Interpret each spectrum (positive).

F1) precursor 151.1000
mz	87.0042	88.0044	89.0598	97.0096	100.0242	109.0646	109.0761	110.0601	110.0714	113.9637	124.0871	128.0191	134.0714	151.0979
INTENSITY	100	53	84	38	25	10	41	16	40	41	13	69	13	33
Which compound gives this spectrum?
Unknown. RT = 505 s

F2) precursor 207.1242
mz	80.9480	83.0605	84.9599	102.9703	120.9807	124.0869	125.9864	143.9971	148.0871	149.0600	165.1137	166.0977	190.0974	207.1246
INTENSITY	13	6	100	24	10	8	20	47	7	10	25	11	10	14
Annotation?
Ion formula probably C10H15N4O+. This ion alone may not settle the call. Some main peaks are unassigned, so the spectrum may be mixed. RT = 506 s

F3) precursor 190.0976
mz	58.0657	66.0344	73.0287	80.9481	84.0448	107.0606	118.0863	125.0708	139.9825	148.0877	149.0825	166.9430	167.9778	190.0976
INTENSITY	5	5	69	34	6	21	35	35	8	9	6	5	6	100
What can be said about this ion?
Ion formula probably C10H12N3O+. A better scan would help confirm this. RT = 506 s

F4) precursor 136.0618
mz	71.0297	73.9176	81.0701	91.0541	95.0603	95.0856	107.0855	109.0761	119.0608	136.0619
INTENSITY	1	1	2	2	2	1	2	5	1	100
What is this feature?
Ion formula probably C5H6N5+. RT = 507 s

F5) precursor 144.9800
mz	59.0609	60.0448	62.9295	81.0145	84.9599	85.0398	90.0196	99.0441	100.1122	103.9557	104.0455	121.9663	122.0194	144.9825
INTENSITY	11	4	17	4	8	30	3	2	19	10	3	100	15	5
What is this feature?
No confident match or formula. RT = 507 s

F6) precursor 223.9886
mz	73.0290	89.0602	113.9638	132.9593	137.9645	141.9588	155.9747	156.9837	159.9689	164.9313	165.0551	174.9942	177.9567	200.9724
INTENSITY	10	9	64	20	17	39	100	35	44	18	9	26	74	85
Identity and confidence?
Likely inorganic or metal-containing ion. Confidence 0.80. RT = 508 s

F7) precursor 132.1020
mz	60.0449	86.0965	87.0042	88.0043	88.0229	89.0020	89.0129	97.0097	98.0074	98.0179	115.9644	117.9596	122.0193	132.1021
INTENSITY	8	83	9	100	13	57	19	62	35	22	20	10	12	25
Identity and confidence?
Ion C6H14NO2+, likely [M+H]+ of C6H13NO2; structure open. Some main peaks are unassigned, so the spectrum may be mixed. RT = 508 s

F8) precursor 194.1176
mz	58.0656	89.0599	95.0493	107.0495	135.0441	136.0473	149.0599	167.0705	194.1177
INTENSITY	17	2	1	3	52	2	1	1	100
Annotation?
Tentatively (4-carboxyphenyl)methyl-trimethylazanium, C[N+](C)(C)Cc1ccc(C(=O)O)cc1 (C11H16NO2, [M]+). Confidence 0.58. RT = 509 s.
Possible structures for C11H16NO2 [M]+ (probability): 0.58 (4-carboxyphenyl)methyl-trimethylazanium, C[N+](C)(C)Cc1ccc(C(=O)O)cc1; 0.06 (3-carboxyphenyl)methyl-trimethylazanium, C[N+](C)(C)Cc1cccc(C(=O)O)c1; 0.36 something else
Peak assignments: 58.0656 C3H8N+ (loss of C8H8O2); 107.0495 C7H7O+ (loss of C4H9NO); 135.0441 C8H7O2+ (loss of C3H9N); 194.1177 C11H16NO2+ (precursor)

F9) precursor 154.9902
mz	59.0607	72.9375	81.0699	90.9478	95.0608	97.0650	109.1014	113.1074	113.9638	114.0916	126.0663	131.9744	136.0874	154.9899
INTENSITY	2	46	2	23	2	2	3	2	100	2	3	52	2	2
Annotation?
Likely inorganic or metal-containing ion. Confidence 0.80. RT = 509 s

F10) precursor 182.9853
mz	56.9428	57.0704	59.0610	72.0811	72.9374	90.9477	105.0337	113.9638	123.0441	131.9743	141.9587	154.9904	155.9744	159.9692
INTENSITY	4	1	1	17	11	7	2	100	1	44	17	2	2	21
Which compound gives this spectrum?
Likely inorganic or metal-containing ion. Confidence 0.80. RT = 509 s

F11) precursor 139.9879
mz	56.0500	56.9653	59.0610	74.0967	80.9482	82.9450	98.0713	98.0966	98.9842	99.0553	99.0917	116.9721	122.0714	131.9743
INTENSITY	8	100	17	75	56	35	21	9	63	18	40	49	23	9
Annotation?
Likely inorganic or metal-containing ion. A better scan would help confirm this. Confidence 0.78. RT = 509 s

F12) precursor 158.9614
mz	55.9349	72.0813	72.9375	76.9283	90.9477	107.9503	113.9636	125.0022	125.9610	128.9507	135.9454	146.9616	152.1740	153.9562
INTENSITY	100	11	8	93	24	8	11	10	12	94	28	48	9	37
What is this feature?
Likely inorganic or metal-containing ion. Confidence 0.80. RT = 510 s

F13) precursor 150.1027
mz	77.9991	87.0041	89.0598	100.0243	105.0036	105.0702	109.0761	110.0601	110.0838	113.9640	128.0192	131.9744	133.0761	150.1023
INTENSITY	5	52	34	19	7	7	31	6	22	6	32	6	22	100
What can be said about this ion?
The ion is C8H12N3+. A better scan would help confirm this. RT = 510 s

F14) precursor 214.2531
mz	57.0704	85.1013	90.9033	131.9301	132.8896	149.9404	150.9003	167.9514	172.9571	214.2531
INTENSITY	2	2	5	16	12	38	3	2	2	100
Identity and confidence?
Ion formula probably C14H32N+. RT = 511 s

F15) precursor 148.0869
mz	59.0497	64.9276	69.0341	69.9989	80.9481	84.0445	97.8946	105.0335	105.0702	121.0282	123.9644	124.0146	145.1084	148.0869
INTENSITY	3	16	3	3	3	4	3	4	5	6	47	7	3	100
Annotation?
Ion formula probably C7H15OS+. What was isolated is the M+1 isotope of that ion. RT = 513 s

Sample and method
MS platform: Q Exactive
Study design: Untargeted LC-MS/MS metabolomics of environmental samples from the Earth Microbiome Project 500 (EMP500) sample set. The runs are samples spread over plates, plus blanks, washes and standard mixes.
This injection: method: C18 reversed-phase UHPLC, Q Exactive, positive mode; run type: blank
Title: EMP 500 Metabolomics
MassIVE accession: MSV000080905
